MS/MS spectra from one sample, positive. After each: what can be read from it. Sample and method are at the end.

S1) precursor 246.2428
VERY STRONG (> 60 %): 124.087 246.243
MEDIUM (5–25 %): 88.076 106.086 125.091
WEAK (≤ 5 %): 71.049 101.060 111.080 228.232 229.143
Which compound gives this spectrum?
Composition C14H32NO2+; not identified further. A better scan would help confirm this. Eluted at 3.7 min.

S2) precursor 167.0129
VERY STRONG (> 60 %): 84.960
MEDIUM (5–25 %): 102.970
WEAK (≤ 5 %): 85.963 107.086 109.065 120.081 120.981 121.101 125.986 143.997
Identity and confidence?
Likely inorganic or metal-containing ion. Eluted at 3.8 min.

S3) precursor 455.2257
VERY STRONG (> 60 %): 455.225 [precursor]
MEDIUM (5–25 %): 81.070 [C6H9+] 85.065 [C5H9O+] 93.070 [C7H9+] 95.086 [C7H11+] 107.086 [C8H11+] 119.086 [C9H11+] 121.101 [C9H13+] 133.102 [C10H13+] 385.274
Best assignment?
Tentative composition C21H36NaO9+. Eluted at 4.1 min.

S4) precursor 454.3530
VERY STRONG (> 60 %): 251.179 365.284 [C26H37O+ loss of H11NO4] 383.294 [C26H39O2+ loss of H9NO3]
STRONG (25–60 %): 95.086 [C7H11+] 143.086 [C11H11+] 145.101 [C11H13+] 239.180 [C18H23+] 283.206 347.274 401.305 [C26H41O3+ loss of 2 H2O + NH3]
Which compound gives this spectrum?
Likely formula C26H44O5 ([M+NH4]+, ion C26H48NO5+). Eluted at 3.9 min.

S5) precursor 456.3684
VERY STRONG (> 60 %): 385.310 [C26H41O2+ loss of H9NO3]
STRONG (25–60 %): 129.091 [C7H13O2+] 386.313 403.321 [C26H43O3+ loss of 2 H2O + NH3]
MEDIUM (5–25 %): 95.086 [C7H11+] 145.101 [C11H13+] 227.179 [C17H23+] 253.195 349.289 367.299 [C26H39O+ loss of H11NO4]
Best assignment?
[M+NH4]+ of C26H46O5; a weak lead is CC(O)C(O)CCC(C)C1CCC2C3C(O)CC4CC(O)CCC4(C)C3CC(O)C12C or something close to it. Eluted at 4.2 min.
Ranked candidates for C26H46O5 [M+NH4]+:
  22% CC(O)C(O)CCC(C)C1CCC2C3C(O)CC4CC(O)CCC4(C)C3CC(O)C12C
  13% CC(CCC(O)CCO)C1CCC2C3C(O)CC4CC(O)CCC4(C)C3CC(O)C12C
  65% none of these

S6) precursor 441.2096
VERY STRONG (> 60 %): 441.209 [precursor]
STRONG (25–60 %): 166.086 180.102 316.154 317.149
MEDIUM (5–25 %): 55.055 [C4H7+] 81.070 [C6H9+] 83.086 [C6H11+] 95.086 [C7H11+] 315.206
Identity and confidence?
Tentative composition C20H34NaO9+. A better scan would help confirm this. Eluted at 3.9 min.

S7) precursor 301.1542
VERY STRONG (> 60 %): 86.097 [C5H12N+] 301.155 [precursor]
STRONG (25–60 %): 112.076 [C6H10NO+] 123.044 [C7H7O2+] 180.102 [C10H14NO2+]
MEDIUM (5–25 %): 149.060 [C9H9O2+] 171.081 [C12H11O+] 180.139 [C11H18NO+] 189.091 [C12H13O2+] 261.110
Identity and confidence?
Tentative composition C17H21N2O3+. A better scan would help confirm this. Eluted at 3.9 min.

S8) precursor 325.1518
VERY STRONG (> 60 %): 325.152 [precursor]
MEDIUM (5–25 %): 149.060 [C9H9O2+]
WEAK (≤ 5 %): 79.054 [C6H7+] 99.044 [C5H7O2+] 105.034 [C7H5O+] 109.065 [C7H9O+] 123.081 [C8H11O+] 135.021 273.185 289.179
Identity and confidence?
Likely formula C17H22N2O3 ([M+Na]+, ion C17H22N2NaO3+). Another ion of the same compound would help confirm this. Eluted at 4.0 min.

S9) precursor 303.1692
VERY STRONG (> 60 %): 180.102 [C10H14NO2+]
STRONG (25–60 %): 175.039 [C10H7O3+]
MEDIUM (5–25 %): 86.097 [C5H12N+] 123.044 [C7H7O2+] 124.076 [C7H10NO+] 176.042 181.105 243.149 [C15H19N2O+ loss of C2H4O2] 303.169 [precursor]
WEAK (≤ 5 %): 112.076 [C6H10NO+]
Annotation?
Tentative composition C17H23N2O3+. Eluted at 4.1 min.
Ranked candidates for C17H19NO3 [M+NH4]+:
  21% Piperine, O=C(C=CC=Cc1ccc2c(c1)OCO2)N1CCCCC1
  79% none of these

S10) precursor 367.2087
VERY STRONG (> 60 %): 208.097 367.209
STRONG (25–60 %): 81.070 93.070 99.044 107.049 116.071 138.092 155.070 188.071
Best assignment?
Low-mass fragments fit 155.070 C8H11O3+, 138.092 C8H12NO+, 116.071 C5H10NO2+, 107.049 C7H7O+, 99.044 C5H7O2+, 93.070 C7H9+, 81.070 C6H9+. Eluted at 3.8 min.

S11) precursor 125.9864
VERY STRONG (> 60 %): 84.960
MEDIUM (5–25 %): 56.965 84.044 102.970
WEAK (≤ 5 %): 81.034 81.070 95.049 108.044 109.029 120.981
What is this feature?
Likely calcium adduct ion: CaC3H4NO2+. Eluted at 4.0 min.

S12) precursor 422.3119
VERY STRONG (> 60 %): 81.070 [C6H9+] 173.117 [C9H17O3+] 195.139 [C12H19O2+] 277.216 [C18H29O2+]
STRONG (25–60 %): 67.055 [C5H7+] 71.086 [C5H11+] 93.070 [C7H9+] 99.081 [C6H11O+] 123.117 [C9H15+] 189.113 [C9H17O4+]
Identity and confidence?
Probably MG 18:1;O3, C21H40O7, as [M+NH4]+. Eluted at 3.8 min.

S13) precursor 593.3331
VERY STRONG (> 60 %): 344.173 [C19H24N2O4+•]
STRONG (25–60 %): 89.060 180.102 [C10H14NO2+] 301.155 [C17H21N2O3+] 343.165 [C19H23N2O4+] 345.176 468.248 593.334 [precursor]
MEDIUM (5–25 %): 55.055 [C4H7+] 133.086
Which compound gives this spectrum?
Likely formula C33H44N4O6 ([M+H]+, ion C33H45N4O6+). Likely class: Tetrapyrroles and derivatives. Eluted at 3.7 min.
Ranked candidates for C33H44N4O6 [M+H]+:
  16% CCC1=C(C)C(Cc2[nH]c(C=C3N=C(CC4NC(=O)C(C)C4CC)C(C)=C3CCC(=O)O)c(CCC(=O)O)c2C)NC1=O (in silico)
  84% none of these

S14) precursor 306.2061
VERY STRONG (> 60 %): 86.097 [C5H12N+] 149.096 [C10H13O+] 306.206 [precursor]
MEDIUM (5–25 %): 95.086 [C7H11+] 123.044 [C7H7O2+] 150.100 180.102 [C10H14NO2+] 181.106
WEAK (≤ 5 %): 69.070 [C5H9+] 87.100
What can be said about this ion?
Tentative composition C18H28NO3+. Eluted at 4.2 min.
Ranked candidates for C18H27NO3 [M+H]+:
  15% O=C(CCCCCCc1ccc(O)c(O)c1)N1CCCCC1 (in silico)
  85% none of these

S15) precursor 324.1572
VERY STRONG (> 60 %): 324.157 [precursor]
STRONG (25–60 %): 149.060 [C9H9O2+]
MEDIUM (5–25 %): 99.044 [C5H7O2+] 135.021 143.071 [C7H11O3+] 289.180
WEAK (≤ 5 %): 107.086 [C8H11+] 109.065 [C7H9O+] 121.101 [C9H13+] 271.169 [C18H23O2+ loss of NNaO]
What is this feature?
Tentative composition C18H23NNaO3+. A better scan would help confirm this. Eluted at 4.1 min.

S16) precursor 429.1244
VERY STRONG (> 60 %): 301.029 411.114 [C17H17F6N2O3+ loss of H2O]
MEDIUM (5–25 %): 69.070 [C5H9+] 70.065 [C4H8N+] 112.076 [C6H10NO+] 302.033 412.117 429.124 [precursor]
WEAK (≤ 5 %): 67.055 95.049
Which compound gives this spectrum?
Likely formula C17H18F6N2O4 ([M+H]+, ion C17H19F6N2O4+). Eluted at 4.1 min.
Ranked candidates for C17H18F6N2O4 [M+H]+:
  44% O=C1CCCC(CNC(=O)c2cc(OCC(F)(F)F)ccc2OCC(F)(F)F)N1
  56% none of these

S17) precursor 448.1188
VERY STRONG (> 60 %): 301.029
STRONG (25–60 %): 430.108 [C17H18F6NO5+ loss of H2O]
MEDIUM (5–25 %): 227.128 [C12H19O4+] 245.138 302.033 431.112
WEAK (≤ 5 %): 71.049 125.096 318.056 412.098
Which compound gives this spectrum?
Tentative composition C17H20F6NO6+. Eluted at 4.0 min.

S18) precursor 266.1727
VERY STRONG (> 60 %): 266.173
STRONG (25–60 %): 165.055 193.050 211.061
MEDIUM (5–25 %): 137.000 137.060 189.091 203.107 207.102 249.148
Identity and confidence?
Unknown. Eluted at 3.8 min.

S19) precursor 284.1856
VERY STRONG (> 60 %): 163.075
STRONG (25–60 %): 105.034 [C7H5O+]
MEDIUM (5–25 %): 95.086 [C7H11+] 107.086 [C8H11+] 111.081 [C7H11O+] 123.081 [C8H11O+] 127.112 [C8H15O+] 163.112 [C11H15O+] 164.079 249.149 [C15H21O3+ loss of H2O + NH3]
What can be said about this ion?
Tentative composition C15H26NO4+. Eluted at 3.8 min.
Ranked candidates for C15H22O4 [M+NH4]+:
  10% CC1=COC2OC3(C)CCC4C(C)CCC1C24OO3
  3% 4,8-Dihydroxyeudesm-7(11)-en-12,8-olide, CC1=C2CC3C(C)(O)CCCC3(C)CC2(O)OC1=O
  87% none of these

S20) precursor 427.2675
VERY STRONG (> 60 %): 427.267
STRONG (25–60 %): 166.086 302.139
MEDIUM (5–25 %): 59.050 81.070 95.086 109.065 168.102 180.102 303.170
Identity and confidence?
Tentative composition C21H40NaO7+. Another ion of the same compound would help confirm this. Eluted at 3.8 min.

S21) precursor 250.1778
VERY STRONG (> 60 %): 250.178 [precursor]
STRONG (25–60 %): 59.050 [C3H7O+]
MEDIUM (5–25 %): 57.070 [C4H9+] 81.070 [C6H9+] 95.085 [C7H11+] 121.102 [C9H13+]
WEAK (≤ 5 %): 67.055 [C5H7+] 109.065 [C7H9O+] 109.101 [C8H13+] 135.080 [C9H11O+]
Identity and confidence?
[M+Na]+ of C13H25NO2; a weak lead is 13-aminotridec-8-enoic acid, NCCCCC=CCCCCCCC(=O)O or something close to it. Another ion of the same compound would help confirm this. Eluted at 4.1 min.

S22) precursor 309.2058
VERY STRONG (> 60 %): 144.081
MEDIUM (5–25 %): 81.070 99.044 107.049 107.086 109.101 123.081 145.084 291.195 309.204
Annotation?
Composition C18H29O4+; not identified further. Some main peaks are unassigned, so the spectrum may be mixed. Eluted at 3.8 min.

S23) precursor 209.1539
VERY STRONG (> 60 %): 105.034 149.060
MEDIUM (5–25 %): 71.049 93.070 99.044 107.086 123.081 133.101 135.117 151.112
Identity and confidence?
Tentative composition C13H21O2+. Some main peaks are unassigned, so the spectrum may be mixed. Eluted at 4.0 min.

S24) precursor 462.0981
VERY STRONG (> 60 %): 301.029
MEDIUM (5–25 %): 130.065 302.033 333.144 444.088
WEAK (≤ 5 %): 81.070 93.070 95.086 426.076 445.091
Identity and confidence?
Ranked ion formulas (unconfirmed): C12H26NNaO14P+ (91% of fragment height); C22H22Cl2N3O4+ (91% of fragment height); C20H22N3O6P2+ (96% of fragment height). Top candidate: [M+Na]+ of C12H26NO14P. Assuming C12H26NNaO14P+: peaks explained: 444.088 C12H24NNaO13P+, 301.029 C6H15NaO10P+, 130.065 C9H8N+. Eluted at 4.0 min.

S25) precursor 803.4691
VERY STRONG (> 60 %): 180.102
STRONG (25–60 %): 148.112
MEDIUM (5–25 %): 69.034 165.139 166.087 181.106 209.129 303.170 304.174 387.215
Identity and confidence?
Low-mass fragments fit 166.087 C9H12NO2+, 165.139 C10H17N2+, 148.112 C10H14N+, 69.034 C4H5O+. Eluted at 3.9 min.

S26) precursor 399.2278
VERY STRONG (> 60 %): 168.102 [C9H14NO2+]
STRONG (25–60 %): 107.049 [C7H7O+] 293.186 [C16H25N2O3+]
MEDIUM (5–25 %): 108.081 [C7H10N+] 150.092 [C9H12NO+] 169.105 274.144 [C16H20NO3+] 275.175 [C16H23N2O2+]
WEAK (≤ 5 %): 126.092 294.189
Identity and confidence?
Likely formula C23H30N2O4 ([M+H]+, ion C23H31N2O4+). Eluted at 3.8 min.

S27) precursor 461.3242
VERY STRONG (> 60 %): 461.324 [precursor]
MEDIUM (5–25 %): 81.070 [C6H9+] 83.049 [C5H7O+] 93.070 [C7H9+] 95.086 [C7H11+] 99.044 [C5H7O2+] 107.086 [C8H11+] 109.101 [C8H13+] 125.096 [C8H13O+] 133.101 [C10H13+]
Which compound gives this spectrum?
Likely CC(CCC(O)CCO)C1CCC2C3C(O)CC4CC(O)CCC4(C)C3CC(O)C12C or a close isomer (C26H46O5, [M+Na]+). Another ion of the same compound would help confirm this. Eluted at 4.2 min.

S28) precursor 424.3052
VERY STRONG (> 60 %): 353.247 [C24H33O2+ loss of H9NO3]
STRONG (25–60 %): 81.070 [C6H9+] 137.060 [C8H9O2+] 208.061 [C10H10NO4+] 271.169 289.155 335.237 [C24H31O+ loss of H11NO4] 354.250 371.258 [C24H35O3+ loss of 2 H2O + NH3]
MEDIUM (5–25 %): 389.269 [C24H37O4+ loss of H2O + NH3]
Which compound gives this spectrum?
Tentative composition C24H42NO5+. Eluted at 4.0 min.

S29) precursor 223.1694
VERY STRONG (> 60 %): 81.070 [C6H9+] 95.086 [C7H11+] 113.964 141.959
STRONG (25–60 %): 93.070 [C7H9+] 109.101 [C8H13+] 147.117 [C11H15+ loss of C3H8O2] 155.975 159.969 200.973
Identity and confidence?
Composition C14H23O2+; not identified further. Eluted at 4.0 min.

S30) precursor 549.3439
VERY STRONG (> 60 %): 300.183 [C18H24N2O2+•]
STRONG (25–60 %): 138.092 [C8H12NO+] 180.102 [C10H14NO2+] 299.175 [C18H23N2O2+]
MEDIUM (5–25 %): 89.060 124.076 [C7H10NO+] 166.086 [C9H12NO2+] 301.186 425.266 549.344 [precursor]
What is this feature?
Likely formula C32H44N4O4 ([M+H]+, ion C32H45N4O4+). A better scan would help confirm this. Eluted at 3.7 min.

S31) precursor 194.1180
VERY STRONG (> 60 %): 82.989 138.055 [C7H8NO2+ loss of C4H8]
STRONG (25–60 %): 148.112 [C10H14N+ loss of CH2O2] 194.118 [precursor]
MEDIUM (5–25 %): 67.055 [C5H7+] 81.070 [C6H9+] 82.065 [C5H8N+] 93.070 [C7H9+] 94.065 [C6H8N+] 135.117 [C10H15+ loss of CHNO2]
What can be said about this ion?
Likely formula C11H15NO2 ([M+H]+, ion C11H16NO2+). A better scan would help confirm this. Eluted at 4.2 min.
Ranked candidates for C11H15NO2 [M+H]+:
  8% Butyl 4-aminobenzoate, CCCCOC(=O)c1ccc(N)cc1
  5% 4-(Butylamino)benzoic acid, CCCCNc1ccc(C(=O)O)cc1
  87% none of these

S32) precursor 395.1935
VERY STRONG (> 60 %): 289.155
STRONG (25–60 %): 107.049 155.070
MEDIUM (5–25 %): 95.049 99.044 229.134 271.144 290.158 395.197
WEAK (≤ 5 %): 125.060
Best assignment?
Low-mass fragments fit 155.070 C8H11O3+, 107.049 C7H7O+, 99.044 C5H7O2+, 95.049 C6H7O+. Eluted at 4.1 min.

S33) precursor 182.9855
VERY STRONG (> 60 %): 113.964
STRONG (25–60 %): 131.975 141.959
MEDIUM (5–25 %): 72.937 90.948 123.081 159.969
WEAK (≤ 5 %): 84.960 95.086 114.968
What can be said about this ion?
Likely inorganic or metal-containing ion. Eluted at 4.1 min.

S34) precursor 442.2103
VERY STRONG (> 60 %): 202.084 [C10H13NNaO2+] 442.210 [precursor]
STRONG (25–60 %): 149.060 [C9H9O2+] 188.069 [C9H11NNaO2+] 313.152 [C16H22N2NaO3+] 317.126 [C18H18N2NaO2+] 325.152 [C17H22N2NaO3+]
MEDIUM (5–25 %): 81.070 [C6H9+] 130.066 [C9H8N+] 189.077 [C9H12NNaO2+•]
Identity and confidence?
Tentative composition C25H29N3NaO3+. Eluted at 4.2 min.
